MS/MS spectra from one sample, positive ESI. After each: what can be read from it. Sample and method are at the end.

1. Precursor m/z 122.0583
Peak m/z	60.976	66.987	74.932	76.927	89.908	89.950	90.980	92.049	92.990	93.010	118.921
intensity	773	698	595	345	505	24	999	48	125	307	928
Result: Tentative composition C5H9NNaO+. This ion alone may not settle the call. Some main peaks are unassigned, so the spectrum may be mixed. RT 280 s.

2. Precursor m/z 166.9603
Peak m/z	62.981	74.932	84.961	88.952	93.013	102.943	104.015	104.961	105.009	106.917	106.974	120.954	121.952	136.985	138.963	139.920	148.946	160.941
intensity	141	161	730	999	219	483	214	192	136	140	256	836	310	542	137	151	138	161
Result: Likely inorganic or metal-containing ion. RT 280 s.

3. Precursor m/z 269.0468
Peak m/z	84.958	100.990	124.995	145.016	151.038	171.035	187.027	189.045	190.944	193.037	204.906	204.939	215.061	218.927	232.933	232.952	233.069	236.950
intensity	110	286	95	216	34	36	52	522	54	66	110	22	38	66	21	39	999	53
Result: Likely metal adduct ion. RT 281 s.

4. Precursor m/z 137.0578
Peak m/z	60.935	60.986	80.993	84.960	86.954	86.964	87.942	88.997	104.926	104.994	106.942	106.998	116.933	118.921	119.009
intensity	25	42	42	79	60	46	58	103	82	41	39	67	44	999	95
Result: Composition C6H10NaO2+; not identified further. This ion alone may not settle the call. Some main peaks are unassigned, so the spectrum may be mixed. RT 282 s.

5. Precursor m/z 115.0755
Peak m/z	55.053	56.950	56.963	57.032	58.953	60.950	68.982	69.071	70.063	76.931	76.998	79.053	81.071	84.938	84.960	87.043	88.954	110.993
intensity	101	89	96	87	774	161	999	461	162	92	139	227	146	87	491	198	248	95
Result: C6H11O2+; most likely C6H10O2 as [M+H]+. No structure assigned. Some main peaks are unassigned, so the spectrum may be mixed. RT 283 s.

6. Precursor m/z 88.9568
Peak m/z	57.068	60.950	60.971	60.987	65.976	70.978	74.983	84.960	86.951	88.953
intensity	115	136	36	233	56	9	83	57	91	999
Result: Likely inorganic or metal-containing ion. RT 284 s.

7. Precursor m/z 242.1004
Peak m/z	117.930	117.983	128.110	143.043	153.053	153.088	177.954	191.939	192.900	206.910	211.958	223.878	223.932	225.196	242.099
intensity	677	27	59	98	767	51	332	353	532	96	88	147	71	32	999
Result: Tentative composition C9H17NNaO5+. This scan alone may not settle the call. Some main peaks are unassigned, so the spectrum may be mixed. RT 286 s.

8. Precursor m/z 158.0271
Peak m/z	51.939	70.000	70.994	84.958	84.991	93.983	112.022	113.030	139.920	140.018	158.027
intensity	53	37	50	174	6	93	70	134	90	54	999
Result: C6H8NO2S+; most likely C6H7NO2S as [M+H]+. No structure assigned. RT 290 s.

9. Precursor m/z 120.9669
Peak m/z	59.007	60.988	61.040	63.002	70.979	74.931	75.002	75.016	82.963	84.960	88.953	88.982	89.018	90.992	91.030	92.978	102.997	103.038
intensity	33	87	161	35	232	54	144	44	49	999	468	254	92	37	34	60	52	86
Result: Likely inorganic or metal-containing ion. RT 299 s.

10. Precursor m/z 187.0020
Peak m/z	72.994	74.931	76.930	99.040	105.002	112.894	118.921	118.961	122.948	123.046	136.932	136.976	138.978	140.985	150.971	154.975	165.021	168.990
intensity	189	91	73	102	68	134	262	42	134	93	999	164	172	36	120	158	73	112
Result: Likely inorganic or metal-containing ion. RT 302 s.

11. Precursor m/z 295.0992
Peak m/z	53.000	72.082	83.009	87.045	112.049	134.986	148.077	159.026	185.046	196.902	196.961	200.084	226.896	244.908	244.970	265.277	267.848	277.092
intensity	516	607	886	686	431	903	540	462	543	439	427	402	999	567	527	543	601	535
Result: No confident formula. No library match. RT 302 s.

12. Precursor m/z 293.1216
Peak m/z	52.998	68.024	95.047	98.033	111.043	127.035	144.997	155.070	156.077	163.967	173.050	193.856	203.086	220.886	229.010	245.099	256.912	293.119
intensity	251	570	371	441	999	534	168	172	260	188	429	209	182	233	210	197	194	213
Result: No confident formula. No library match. RT 309 s.

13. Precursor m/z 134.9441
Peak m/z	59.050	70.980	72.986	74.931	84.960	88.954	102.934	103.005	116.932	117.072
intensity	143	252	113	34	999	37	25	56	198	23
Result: Likely inorganic or metal-containing ion. RT 313 s.

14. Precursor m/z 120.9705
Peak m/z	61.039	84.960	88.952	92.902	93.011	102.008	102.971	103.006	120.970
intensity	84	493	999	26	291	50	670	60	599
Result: Likely inorganic or metal-containing ion. RT 314 s.

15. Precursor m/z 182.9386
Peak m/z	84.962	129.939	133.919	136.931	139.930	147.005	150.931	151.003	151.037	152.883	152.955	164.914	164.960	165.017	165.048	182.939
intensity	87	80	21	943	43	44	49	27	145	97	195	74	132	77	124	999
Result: Likely inorganic or metal-containing ion. This scan alone may not settle the call. RT 317 s.

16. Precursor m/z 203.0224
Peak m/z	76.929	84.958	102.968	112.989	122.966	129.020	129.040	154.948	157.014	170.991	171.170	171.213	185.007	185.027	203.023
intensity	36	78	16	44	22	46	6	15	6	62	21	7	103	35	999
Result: Likely inorganic or metal-containing ion. This scan alone may not settle the call. RT 318 s.

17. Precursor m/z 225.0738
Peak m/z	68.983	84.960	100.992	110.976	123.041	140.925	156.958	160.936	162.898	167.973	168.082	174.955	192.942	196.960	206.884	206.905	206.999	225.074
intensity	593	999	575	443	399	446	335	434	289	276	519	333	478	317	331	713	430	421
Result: No confident formula. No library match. RT 318 s.

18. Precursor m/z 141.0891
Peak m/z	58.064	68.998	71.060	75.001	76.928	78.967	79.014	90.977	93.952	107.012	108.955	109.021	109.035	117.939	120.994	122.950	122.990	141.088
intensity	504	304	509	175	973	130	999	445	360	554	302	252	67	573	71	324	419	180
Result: No confident formula. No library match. RT 327 s.

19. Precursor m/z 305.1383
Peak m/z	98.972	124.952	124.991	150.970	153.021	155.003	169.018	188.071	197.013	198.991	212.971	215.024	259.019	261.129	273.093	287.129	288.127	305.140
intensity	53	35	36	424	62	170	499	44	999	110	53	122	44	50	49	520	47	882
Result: Tentative composition C17H21O5+. Some main peaks are unassigned, so the spectrum may be mixed. RT 336 s.

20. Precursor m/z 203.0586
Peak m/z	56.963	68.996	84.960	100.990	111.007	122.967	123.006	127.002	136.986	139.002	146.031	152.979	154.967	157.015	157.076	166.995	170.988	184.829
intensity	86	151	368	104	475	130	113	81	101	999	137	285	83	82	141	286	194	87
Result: No confident formula. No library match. RT 337 s.

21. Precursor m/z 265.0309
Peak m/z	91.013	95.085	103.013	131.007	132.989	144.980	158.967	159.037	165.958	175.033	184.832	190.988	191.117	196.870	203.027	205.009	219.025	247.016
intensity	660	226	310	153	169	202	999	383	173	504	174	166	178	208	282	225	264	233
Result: Neutral losses: CH2O2 to 219.025, C2H4O2 to 205.009. No confident formula. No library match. RT 338 s.

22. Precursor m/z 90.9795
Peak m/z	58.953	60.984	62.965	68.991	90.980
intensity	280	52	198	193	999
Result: Likely inorganic or metal-containing ion. RT 339 s.

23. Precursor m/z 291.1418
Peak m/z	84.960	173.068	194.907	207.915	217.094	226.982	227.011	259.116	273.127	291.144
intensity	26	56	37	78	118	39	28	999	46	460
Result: Neutral losses: CH4O to 259.116. No confident formula. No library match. RT 345 s.

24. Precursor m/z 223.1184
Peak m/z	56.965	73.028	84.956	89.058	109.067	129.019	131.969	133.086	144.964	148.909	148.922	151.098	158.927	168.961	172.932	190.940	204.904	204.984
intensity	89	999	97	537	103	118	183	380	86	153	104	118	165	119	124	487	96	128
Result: Tentative composition C9H19O6+. Some main peaks are unassigned, so the spectrum may be mixed. RT 346 s.

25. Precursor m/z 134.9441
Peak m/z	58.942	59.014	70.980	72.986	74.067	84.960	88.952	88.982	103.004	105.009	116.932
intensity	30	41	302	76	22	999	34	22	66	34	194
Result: Likely inorganic or metal-containing ion. RT 347 s.

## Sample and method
Species: Mus musculus
Mass spectrometer: 6545 Q-TOF LC/MS
Treatment: ARDS, LPS
Health: ARDS
Latitude and longitude as deposited: 40.00 N, 83.02 W
Material: bronchoalveolar lavage fluid
Extract: chloroform-methanol-water (1:3:1)
Title: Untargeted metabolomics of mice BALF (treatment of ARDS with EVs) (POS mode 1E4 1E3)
